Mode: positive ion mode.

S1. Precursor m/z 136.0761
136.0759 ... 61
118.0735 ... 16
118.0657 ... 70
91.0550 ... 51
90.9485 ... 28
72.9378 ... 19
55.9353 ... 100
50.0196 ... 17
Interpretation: The ion is C8H10NO+. A better scan would help confirm this. It comes off at 199 s.

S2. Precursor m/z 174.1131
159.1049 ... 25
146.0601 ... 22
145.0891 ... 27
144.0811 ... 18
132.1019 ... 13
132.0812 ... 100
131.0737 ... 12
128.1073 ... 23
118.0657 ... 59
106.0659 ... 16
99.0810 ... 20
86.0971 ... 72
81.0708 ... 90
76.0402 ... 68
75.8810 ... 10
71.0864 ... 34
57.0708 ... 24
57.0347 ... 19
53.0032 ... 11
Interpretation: Ion C8H16NO3+, likely [M+H]+ of C8H15NO3; structure open. Class: Carboxylic acids and derivatives. It comes off at 319 s.
Peak assignments: m/z 53.0032 C3HO+ (loss of C5H15NO2); m/z 57.0347 C3H5O+ (loss of C5H11NO2); m/z 57.0708 C4H9+ (loss of C4H7NO3); m/z 71.0864 C5H11+ (loss of C3H5NO3); m/z 76.0402 C2H6NO2+ (loss of C6H10O); m/z 81.0708 C6H9+ (loss of C2H7NO3); m/z 86.0971 C5H12N+ (loss of C3H4O3); m/z 99.0810 C6H11O+ (loss of C2H5NO2); m/z 106.0659 C7H8N+ (loss of CH8O3); m/z 128.1073 C7H14NO+ (loss of CH2O2); m/z 132.1019 C6H14NO2+ (loss of C2H2O)

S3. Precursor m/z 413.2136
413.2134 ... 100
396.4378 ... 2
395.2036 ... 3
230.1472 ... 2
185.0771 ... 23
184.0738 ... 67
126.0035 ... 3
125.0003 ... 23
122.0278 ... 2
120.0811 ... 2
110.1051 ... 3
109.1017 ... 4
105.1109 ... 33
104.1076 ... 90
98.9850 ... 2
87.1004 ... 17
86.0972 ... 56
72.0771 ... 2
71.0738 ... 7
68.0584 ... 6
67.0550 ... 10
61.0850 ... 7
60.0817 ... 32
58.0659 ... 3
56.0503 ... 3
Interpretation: Tentatively the lipid LPC 9:1;O (C17H34NO8P, [M+H]+). The selected precursor is its M+1 isotope peak. It comes off at 305 s.

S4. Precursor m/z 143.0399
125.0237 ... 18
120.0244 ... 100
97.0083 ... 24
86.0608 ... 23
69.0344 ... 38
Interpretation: Small ions: 69.0344 C4H5O+. Formula: undetermined. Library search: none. It comes off at 448 s.

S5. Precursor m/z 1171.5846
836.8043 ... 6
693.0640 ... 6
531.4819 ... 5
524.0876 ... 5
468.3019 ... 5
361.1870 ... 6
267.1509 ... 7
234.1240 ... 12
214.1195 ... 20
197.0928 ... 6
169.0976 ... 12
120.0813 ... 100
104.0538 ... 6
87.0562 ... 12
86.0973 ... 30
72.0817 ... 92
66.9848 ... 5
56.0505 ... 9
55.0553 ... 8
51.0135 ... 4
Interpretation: Small ions: 120.0813 C8H10N+, 87.0562 C3H7N2O+, 86.0973 C5H12N+, 72.0817 C4H10N+, 56.0505 C3H6N+, 55.0553 C4H7+. Possible markers: 120.0813 (phenylalanine immonium), 86.0973 (leucine or isoleucine immonium). Formula: undetermined. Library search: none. It comes off at 345 s.

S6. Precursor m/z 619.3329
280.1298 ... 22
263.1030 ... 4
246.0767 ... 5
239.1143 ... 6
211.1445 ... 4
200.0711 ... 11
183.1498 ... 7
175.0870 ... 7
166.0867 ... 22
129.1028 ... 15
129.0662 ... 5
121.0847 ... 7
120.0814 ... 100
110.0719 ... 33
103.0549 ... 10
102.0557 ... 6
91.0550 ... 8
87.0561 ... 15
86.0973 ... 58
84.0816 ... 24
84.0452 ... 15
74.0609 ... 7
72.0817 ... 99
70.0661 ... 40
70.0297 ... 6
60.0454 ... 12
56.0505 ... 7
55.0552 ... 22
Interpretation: Small ions: 120.0814 C8H10N+, 110.0719 C5H8N3+, 103.0549 C8H7+, 102.0557 C4H8NO2+, 91.0550 C7H7+, 87.0561 C3H7N2O+, 86.0973 C5H12N+, 84.0816 C5H10N+, 84.0452 C4H6NO+, 74.0609 C3H8NO+, 72.0817 C4H10N+, 70.0661 C4H8N+, 70.0297 C3H4NO+, 60.0454 C2H6NO+, 56.0505 C3H6N+, 55.0552 C4H7+. Possible markers: 120.0814 (phenylalanine immonium), 110.0719 (histidine immonium), 86.0973 (leucine or isoleucine immonium). Formula: undetermined. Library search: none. It comes off at 297 s.

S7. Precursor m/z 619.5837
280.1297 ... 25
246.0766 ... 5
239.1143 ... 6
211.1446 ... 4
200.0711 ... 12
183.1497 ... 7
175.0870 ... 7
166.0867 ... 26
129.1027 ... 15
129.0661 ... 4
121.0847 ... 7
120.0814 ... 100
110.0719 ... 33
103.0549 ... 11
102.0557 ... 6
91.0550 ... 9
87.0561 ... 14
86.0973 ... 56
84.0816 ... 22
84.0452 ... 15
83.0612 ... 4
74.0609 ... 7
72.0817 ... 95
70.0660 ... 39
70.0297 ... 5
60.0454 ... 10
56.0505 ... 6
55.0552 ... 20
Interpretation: Small ions: 120.0814 C8H10N+, 110.0719 C5H8N3+, 103.0549 C8H7+, 102.0557 C4H8NO2+, 91.0550 C7H7+, 87.0561 C3H7N2O+, 86.0973 C5H12N+, 84.0816 C5H10N+, 84.0452 C4H6NO+, 74.0609 C3H8NO+, 72.0817 C4H10N+, 70.0660 C4H8N+, 70.0297 C3H4NO+, 60.0454 C2H6NO+, 56.0505 C3H6N+, 55.0552 C4H7+. Possible markers: 120.0814 (phenylalanine immonium), 110.0719 (histidine immonium), 86.0973 (leucine or isoleucine immonium). Formula: undetermined. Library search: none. It comes off at 297 s.

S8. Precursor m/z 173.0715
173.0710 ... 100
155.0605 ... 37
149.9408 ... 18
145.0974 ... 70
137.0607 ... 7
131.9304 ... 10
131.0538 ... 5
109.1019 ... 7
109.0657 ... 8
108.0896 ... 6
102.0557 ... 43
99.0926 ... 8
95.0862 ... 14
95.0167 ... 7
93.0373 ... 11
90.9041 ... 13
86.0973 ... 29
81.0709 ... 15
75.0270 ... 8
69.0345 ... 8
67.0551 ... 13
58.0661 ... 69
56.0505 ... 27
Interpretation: Mass differences fit H2O to 155.0605. Small ions: 109.1019 C8H13+, 99.0926 C5H11N2+, 95.0862 C7H11+, 81.0709 C6H9+, 67.0551 C5H7+. Formula: undetermined. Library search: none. It comes off at 328 s.

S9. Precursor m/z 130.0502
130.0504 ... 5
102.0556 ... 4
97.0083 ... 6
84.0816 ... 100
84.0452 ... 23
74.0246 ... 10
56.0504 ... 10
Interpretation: The ion is C5H8NO3+. Some main peaks are unassigned, so the spectrum may be mixed. It comes off at 64 s.

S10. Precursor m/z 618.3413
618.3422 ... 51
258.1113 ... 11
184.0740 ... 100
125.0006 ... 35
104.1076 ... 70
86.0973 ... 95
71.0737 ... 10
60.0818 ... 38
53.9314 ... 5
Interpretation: Ion C30H53NO10P+, likely [M+H]+ of C30H52NO10P; structure open. It comes off at 398 s.
Peak assignments: m/z 60.0818 C3H10N+; m/z 86.0973 C5H12N+; m/z 104.1076 C5H14NO+; m/z 125.0006 C2H6O4P+; m/z 184.0740 C5H15NO4P+; m/z 258.1113 C8H21NO6P+; m/z 618.3422 C30H53NO10P+ (precursor)

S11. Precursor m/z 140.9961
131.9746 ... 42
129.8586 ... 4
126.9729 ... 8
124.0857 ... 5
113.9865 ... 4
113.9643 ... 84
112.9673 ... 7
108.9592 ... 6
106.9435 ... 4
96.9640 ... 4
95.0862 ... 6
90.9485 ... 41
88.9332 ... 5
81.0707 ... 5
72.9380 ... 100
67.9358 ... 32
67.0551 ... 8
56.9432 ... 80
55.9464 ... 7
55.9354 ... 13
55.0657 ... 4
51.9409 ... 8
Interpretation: Reads as inorganic or metal-containing ion. It comes off at 2 s.

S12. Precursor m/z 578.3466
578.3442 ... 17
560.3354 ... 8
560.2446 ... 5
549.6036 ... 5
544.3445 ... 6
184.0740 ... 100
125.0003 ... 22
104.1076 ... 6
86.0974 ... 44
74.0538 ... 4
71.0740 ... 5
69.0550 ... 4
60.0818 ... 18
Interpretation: Likely the lipid PC 20:2;O (C28H52NO9P, [M+H]+). It comes off at 480 s.
Peak assignments: m/z 60.0818 C3H10N+; m/z 86.0974 C5H12N+; m/z 104.1076 C5H14NO+; m/z 125.0003 C2H6O4P+; m/z 184.0740 C5H15NO4P+; m/z 560.3354 C28H51NO8P+ (loss of H2O); m/z 578.3442 C28H53NO9P+ (precursor)

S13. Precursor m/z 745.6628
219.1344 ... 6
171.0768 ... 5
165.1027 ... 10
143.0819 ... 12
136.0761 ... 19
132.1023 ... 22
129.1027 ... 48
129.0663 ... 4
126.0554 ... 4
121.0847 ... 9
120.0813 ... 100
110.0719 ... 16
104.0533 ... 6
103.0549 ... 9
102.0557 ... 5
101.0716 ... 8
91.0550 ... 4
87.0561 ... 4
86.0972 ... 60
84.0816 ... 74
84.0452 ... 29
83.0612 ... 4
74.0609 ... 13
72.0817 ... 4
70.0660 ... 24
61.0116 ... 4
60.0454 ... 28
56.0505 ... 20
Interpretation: Small ions: 143.0819 C6H11N2O2+, 120.0813 C8H10N+, 110.0719 C5H8N3+, 103.0549 C8H7+, 101.0716 C4H9N2O+, 86.0972 C5H12N+, 84.0816 C5H10N+, 84.0452 C4H6NO+, 74.0609 C3H8NO+, 70.0660 C4H8N+, 60.0454 C2H6NO+, 56.0505 C3H6N+. Possible markers: 120.0813 (phenylalanine immonium), 110.0719 (histidine immonium), 86.0972 (leucine or isoleucine immonium). Ranked ion formulas (unconfirmed): C50H85N2O2+ (score 0.23, explains 87%). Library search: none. It comes off at 298 s.

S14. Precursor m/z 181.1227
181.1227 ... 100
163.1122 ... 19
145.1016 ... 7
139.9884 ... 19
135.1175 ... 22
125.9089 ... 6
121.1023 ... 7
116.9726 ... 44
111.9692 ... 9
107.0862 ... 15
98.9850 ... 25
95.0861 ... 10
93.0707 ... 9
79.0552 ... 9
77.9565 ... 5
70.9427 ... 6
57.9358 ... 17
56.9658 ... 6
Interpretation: The ion is C11H17O2+. May be an in-source fragment. It comes off at 441 s.

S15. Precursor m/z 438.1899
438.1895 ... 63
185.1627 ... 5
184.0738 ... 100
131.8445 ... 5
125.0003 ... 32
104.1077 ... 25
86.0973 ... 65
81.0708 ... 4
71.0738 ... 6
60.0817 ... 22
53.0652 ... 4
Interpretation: Small ions: 104.1077 C5H14NO+, 86.0973 C5H12N+, 60.0817 C3H10N+. Possible markers: 104.1077 (choline). Ranked ion formulas (unconfirmed): C18H33NO9P+ (score 0.31, explains 86%); C23H29NNaO6+ (score 0.19, explains 86%). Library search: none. It comes off at 274 s.

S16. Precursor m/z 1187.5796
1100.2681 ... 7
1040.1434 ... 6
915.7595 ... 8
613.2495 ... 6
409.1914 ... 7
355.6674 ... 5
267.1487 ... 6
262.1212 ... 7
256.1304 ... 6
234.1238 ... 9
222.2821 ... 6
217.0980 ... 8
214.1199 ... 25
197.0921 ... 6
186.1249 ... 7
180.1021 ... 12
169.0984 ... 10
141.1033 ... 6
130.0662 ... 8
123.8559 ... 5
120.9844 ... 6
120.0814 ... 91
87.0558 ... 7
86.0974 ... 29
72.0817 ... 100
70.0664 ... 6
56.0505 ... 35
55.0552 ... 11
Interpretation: Small ions: 169.0984 C8H13N2O2+, 141.1033 C7H13N2O+, 130.0662 C9H8N+, 120.0814 C8H10N+, 87.0558 C3H7N2O+, 86.0974 C5H12N+, 72.0817 C4H10N+, 56.0505 C3H6N+, 55.0552 C4H7+. Possible markers: 120.0814 (phenylalanine immonium), 86.0974 (leucine or isoleucine immonium). Formula: undetermined. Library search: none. It comes off at 329 s.

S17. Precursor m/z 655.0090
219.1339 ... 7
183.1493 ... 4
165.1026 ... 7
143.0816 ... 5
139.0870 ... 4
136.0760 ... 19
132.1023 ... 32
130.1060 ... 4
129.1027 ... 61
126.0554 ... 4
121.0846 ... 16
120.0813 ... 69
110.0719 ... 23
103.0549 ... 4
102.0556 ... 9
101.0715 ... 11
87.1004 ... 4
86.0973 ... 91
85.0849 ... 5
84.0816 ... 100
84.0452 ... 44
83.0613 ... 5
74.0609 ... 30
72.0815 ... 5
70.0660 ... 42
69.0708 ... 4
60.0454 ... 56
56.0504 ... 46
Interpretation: Small ions: 143.0816 C6H11N2O2+, 120.0813 C8H10N+, 110.0719 C5H8N3+, 102.0556 C4H8NO2+, 101.0715 C4H9N2O+, 86.0973 C5H12N+, 84.0816 C5H10N+, 84.0452 C4H6NO+, 83.0613 C4H7N2+, 74.0609 C3H8NO+, 72.0815 C4H10N+, 70.0660 C4H8N+, 60.0454 C2H6NO+, 56.0504 C3H6N+. Possible markers: 120.0813 (phenylalanine immonium), 110.0719 (histidine immonium), 86.0973 (leucine or isoleucine immonium). Formula: undetermined. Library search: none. It comes off at 294 s.

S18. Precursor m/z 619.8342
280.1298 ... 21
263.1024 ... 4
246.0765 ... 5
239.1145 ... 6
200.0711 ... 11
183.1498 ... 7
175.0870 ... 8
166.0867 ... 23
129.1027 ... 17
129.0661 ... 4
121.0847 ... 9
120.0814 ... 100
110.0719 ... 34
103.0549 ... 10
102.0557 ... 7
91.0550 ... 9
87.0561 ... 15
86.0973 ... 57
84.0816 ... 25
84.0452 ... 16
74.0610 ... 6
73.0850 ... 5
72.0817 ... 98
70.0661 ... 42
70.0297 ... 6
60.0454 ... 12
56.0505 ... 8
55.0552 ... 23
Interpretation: Small ions: 120.0814 C8H10N+, 110.0719 C5H8N3+, 103.0549 C8H7+, 102.0557 C4H8NO2+, 91.0550 C7H7+, 87.0561 C3H7N2O+, 86.0973 C5H12N+, 84.0816 C5H10N+, 84.0452 C4H6NO+, 74.0610 C3H8NO+, 72.0817 C4H10N+, 70.0661 C4H8N+, 70.0297 C3H4NO+, 60.0454 C2H6NO+, 56.0505 C3H6N+, 55.0552 C4H7+. Possible markers: 120.0814 (phenylalanine immonium), 110.0719 (histidine immonium), 86.0973 (leucine or isoleucine immonium). Formula: undetermined. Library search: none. It comes off at 297 s.

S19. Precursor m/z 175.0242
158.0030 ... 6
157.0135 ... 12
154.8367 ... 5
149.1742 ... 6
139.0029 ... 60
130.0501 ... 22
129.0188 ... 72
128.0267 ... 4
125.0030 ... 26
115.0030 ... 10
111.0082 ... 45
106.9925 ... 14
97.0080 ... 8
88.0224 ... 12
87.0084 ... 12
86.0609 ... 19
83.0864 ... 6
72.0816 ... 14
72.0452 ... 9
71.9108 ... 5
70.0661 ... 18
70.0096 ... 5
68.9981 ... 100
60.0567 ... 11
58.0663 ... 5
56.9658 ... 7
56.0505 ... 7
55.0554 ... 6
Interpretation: Mass differences fit H2O to 157.0135, 2 H2O to 139.0029, CH2O2 to 129.0188, CH2O2 + H2O to 111.0082. Small ions: 115.0030 C4H3O4+, 111.0082 C5H3O3+, 87.0084 C3H3O3+. Formula: undetermined. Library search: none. It comes off at 80 s.

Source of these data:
Organism: Mus musculus
Mass spectrometer: Q Exactive
Preparation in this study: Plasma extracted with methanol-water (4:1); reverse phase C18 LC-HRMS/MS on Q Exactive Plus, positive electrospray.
Run details: method: C18 positive, Q Exactive Plus; treatment: antibiotics; health: healthy; strain: C57Bl/6j; material: blood plasma; extract: methanol-water (4:1)
Title: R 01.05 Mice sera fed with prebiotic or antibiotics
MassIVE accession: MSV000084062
